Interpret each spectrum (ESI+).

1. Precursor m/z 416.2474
strong (>30%): 117.054 [C5H9O3+]
medium (5-30%): 133.086 [C6H13O3+] 89.059 [C4H9O2+] 161.080 [C7H13O4+] 177.112 [C8H17O4+]
weak (<5%): 87.044 59.049 131.070 107.070 416.243 103.075 103.039
-> Likely COC(=O)COCCOCCOCCOCCOCCOCCOCCO (C17H34O10, [M+NH4]+). Class: Carboxylic acids and derivatives. (p = 0.70). It comes off at 5.8 min.
Possible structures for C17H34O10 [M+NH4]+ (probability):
COC(=O)COCCOCCOCCOCCOCCOCCOCCO: 0.70
O=C(O)CCOCCOCCOCCOCCOCCOCCOCCO: 0.04
other: 0.26

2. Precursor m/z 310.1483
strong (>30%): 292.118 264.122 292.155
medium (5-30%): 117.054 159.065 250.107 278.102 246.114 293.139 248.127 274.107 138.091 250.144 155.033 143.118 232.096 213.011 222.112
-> The ion is C12H24NO8+. This scan alone may not settle the call. It comes off at 5.9 min.

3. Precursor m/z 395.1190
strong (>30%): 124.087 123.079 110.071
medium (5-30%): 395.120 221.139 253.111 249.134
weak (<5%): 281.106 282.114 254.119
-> Candidate ion formulas, none certain: C17H23N4O3S2+ (score 0.46, explains 97%). Low-mass fragments fit 124.087 C6H10N3+, 110.071 C5H8N3+. It comes off at 5.9 min.

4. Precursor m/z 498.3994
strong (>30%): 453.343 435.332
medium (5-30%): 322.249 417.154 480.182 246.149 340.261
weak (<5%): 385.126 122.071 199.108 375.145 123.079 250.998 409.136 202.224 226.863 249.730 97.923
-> Mass differences fit C2H7N to 453.343. It comes off at 5.9 min.

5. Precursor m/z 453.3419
strong (>30%): 453.343 [C24H45N4O4+ (precursor)] 435.333 [C24H43N4O3+ (loss of H2O)] 322.249 [C18H32N3O2+]
medium (5-30%): 209.165 [C12H21N2O+] 340.259 [C18H34N3O3+] 228.159 [C12H22NO3+]
weak (<5%): 114.091 226.191 227.175 339.275
-> Tentatively O=C1CCCCCNC(=O)CCCCCNC(=O)CCCCCNC(=O)CCCCCN1 (C24H44N4O4, [M+H]+). Class: Lactams. (p = 0.64). It comes off at 6.0 min.
Possible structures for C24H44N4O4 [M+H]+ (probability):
O=C1CCCCCNC(=O)CCCCCNC(=O)CCCCCNC(=O)CCCCCN1: 0.64
other: 0.36

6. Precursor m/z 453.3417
strong (>30%): 435.332 [C24H43N4O3+ (loss of H2O)] 453.343 [C24H45N4O4+ (precursor)] 322.249 [C18H32N3O2+]
medium (5-30%): 209.165 [C12H21N2O+] 340.259 [C18H34N3O3+] 228.159 [C12H22NO3+]
weak (<5%): 226.191 114.091 227.175 339.275
-> Tentatively O=C1CCCCCNC(=O)CCCCCNC(=O)CCCCCNC(=O)CCCCCN1 (C24H44N4O4, [M+H]+). Class: Lactams. (p = 0.64). It comes off at 6.0 min.
Possible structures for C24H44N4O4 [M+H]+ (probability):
O=C1CCCCCNC(=O)CCCCCNC(=O)CCCCCNC(=O)CCCCCN1: 0.64
other: 0.36

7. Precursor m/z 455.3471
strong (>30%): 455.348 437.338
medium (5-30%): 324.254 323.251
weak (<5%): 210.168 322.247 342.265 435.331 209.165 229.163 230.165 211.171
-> Mass differences fit H2O to 437.338. It comes off at 6.0 min.

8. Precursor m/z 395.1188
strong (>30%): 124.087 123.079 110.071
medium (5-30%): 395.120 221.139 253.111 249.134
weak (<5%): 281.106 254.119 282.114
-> Candidate ion formulas, none certain: C17H23N4O3S2+ (score 0.52, explains 100%). The first would be C17H22N4O3S2 as [M+H]+. Under C17H23N4O3S2+: fragment formulas: 281.106 C12H17N4O2S+, 253.111 C11H17N4OS+, 249.134 C12H17N4O2+, 124.087 C6H10N3+, 110.071 C5H8N3+. It comes off at 6.1 min.

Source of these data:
Source given for the study: environmental samples
Mass spectrometer: LTQ Orbitrap Elite
Run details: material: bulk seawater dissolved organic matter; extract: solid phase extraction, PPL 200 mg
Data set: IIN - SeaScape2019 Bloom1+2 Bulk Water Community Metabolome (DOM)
